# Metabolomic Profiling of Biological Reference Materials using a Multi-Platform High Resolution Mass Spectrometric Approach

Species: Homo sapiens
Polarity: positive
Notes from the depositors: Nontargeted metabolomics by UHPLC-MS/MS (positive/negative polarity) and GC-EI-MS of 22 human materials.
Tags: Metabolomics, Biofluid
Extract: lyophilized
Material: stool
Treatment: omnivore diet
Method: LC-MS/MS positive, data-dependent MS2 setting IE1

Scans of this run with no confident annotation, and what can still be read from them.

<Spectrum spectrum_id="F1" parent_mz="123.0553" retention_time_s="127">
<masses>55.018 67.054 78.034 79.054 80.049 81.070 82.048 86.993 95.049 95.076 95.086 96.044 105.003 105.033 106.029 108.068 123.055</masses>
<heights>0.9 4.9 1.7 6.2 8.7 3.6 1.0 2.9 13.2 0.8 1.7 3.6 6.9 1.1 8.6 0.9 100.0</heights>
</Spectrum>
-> Likely formula C6H6N2O ([M+H]+, ion C6H7N2O+).

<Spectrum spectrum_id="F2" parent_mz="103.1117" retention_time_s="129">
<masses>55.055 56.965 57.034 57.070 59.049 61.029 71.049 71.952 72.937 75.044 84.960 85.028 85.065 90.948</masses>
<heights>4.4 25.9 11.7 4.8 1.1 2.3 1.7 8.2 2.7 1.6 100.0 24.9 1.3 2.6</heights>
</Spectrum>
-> Likely formula C6H14O ([M+H]+, ion C6H15O+). Much of the strong signal is not assigned to this ion.

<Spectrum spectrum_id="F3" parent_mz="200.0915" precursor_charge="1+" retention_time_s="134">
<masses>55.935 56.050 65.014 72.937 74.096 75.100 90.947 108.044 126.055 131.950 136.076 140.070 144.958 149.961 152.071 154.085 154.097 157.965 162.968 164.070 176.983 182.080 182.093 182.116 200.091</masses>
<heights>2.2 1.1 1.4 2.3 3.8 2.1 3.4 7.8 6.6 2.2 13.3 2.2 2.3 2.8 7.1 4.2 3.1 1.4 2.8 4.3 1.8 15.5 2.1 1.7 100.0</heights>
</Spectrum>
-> The ion is C9H14NO4+. A better scan would help confirm this.

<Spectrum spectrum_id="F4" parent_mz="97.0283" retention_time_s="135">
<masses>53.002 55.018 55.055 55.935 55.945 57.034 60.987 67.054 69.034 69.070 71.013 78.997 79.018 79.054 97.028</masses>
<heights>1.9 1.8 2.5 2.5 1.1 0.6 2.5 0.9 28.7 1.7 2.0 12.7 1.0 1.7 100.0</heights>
<ann>"C3HO+" "C3H3O+" "" "" "" "" "" "" "C4H5O+" "" "C3H3O2+" "" "" "" "C5H5O2+ precursor"</ann>
</Spectrum>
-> Ion formula probably C5H5O2+. May be an in-source fragment.

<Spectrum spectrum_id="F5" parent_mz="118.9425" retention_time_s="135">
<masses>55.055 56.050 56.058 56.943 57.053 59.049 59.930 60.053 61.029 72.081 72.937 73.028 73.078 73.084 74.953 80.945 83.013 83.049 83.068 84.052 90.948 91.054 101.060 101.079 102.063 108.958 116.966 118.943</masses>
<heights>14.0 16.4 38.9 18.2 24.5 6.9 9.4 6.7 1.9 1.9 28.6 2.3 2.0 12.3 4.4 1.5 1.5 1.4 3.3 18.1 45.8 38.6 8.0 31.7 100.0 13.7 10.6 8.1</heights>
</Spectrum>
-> Likely inorganic or metal-containing ion. A better scan would help confirm this.

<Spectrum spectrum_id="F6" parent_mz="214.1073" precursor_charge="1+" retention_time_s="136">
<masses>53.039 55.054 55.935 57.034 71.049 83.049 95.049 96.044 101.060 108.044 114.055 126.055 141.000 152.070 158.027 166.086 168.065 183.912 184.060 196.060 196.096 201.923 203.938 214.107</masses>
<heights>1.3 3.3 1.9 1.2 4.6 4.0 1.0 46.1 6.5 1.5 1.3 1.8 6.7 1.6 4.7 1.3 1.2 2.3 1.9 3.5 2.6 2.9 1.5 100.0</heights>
<ann>"" "C4H7+" "" "" "C4H7O+" "C5H7O+" "" "C5H6NO+" "C5H9O2+" "" "" "" "" "" "" "" "" "" "C8H10NO4+" "" "C10H14NO3+" "" "" "C10H16NO4+ precursor"</ann>
</Spectrum>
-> Likely formula C10H15NO4 ([M+H]+, ion C10H16NO4+).

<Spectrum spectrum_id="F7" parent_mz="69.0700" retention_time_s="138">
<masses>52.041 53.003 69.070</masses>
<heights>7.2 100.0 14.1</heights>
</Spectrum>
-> Ion formula probably C5H9+. A better scan would help confirm this.

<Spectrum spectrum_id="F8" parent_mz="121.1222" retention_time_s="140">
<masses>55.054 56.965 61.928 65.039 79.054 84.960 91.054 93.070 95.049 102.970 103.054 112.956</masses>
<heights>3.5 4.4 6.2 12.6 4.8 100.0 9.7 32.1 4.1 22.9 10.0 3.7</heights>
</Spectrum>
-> The ion is C6H17O2+. Another ion of the same compound would help confirm this. Much of the strong signal is not assigned to this ion.
